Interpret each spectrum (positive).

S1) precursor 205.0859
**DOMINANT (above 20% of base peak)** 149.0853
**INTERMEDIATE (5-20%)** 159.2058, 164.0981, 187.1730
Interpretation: Ion formula probably C12H13O3+. This scan alone may not settle the call. Much of the strong signal is not assigned to this ion. It comes off at 1378 s.

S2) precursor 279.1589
**DOMINANT (above 20% of base peak)** 149.0237 [C8H5O3+]
**INTERMEDIATE (5-20%)** 137.0965 [C9H13O+], 279.1573 [C16H23O4+ precursor]
**MINOR (below 5%)** 95.0854
Interpretation: Tentatively Dibutyl phthalate, CCCCOC(=O)c1ccccc1C(=O)OCCCC or a related isomer (C16H22O4, [M+H]+). Likely class: Benzene and substituted derivatives. (p = 0.51). It comes off at 1382 s.
Candidates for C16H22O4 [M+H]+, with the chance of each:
Dibutyl phthalate, CCCCOC(=O)c1ccccc1C(=O)OCCCC: 51%
Diisobutyl phthalate, CC(C)COC(=O)c1ccccc1C(=O)OCC(C)C: 7%
MEHP, CCCCC(CC)COC(=O)c1ccccc1C(=O)O: 5%
other: 37%

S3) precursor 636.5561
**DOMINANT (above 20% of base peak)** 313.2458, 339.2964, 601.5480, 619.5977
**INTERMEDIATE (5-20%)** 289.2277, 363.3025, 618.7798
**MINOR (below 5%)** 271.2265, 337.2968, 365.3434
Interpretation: Ion formula probably C39H74NO5+. Much of the strong signal is not assigned to this ion. It comes off at 1378 s.

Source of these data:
Sample origin: Homo sapiens
MS platform: LTQ Orbitrap Velos
Time: 8 h
Extract: chloroform/methanol lipid phase (MPLEx)
Treatment: mock infection (no virus)
Method: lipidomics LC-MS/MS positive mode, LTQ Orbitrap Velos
Material: hepatocarcinoma cell line cells
Study: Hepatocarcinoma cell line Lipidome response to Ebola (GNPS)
Keywords: omics, lipidomics, Ebola
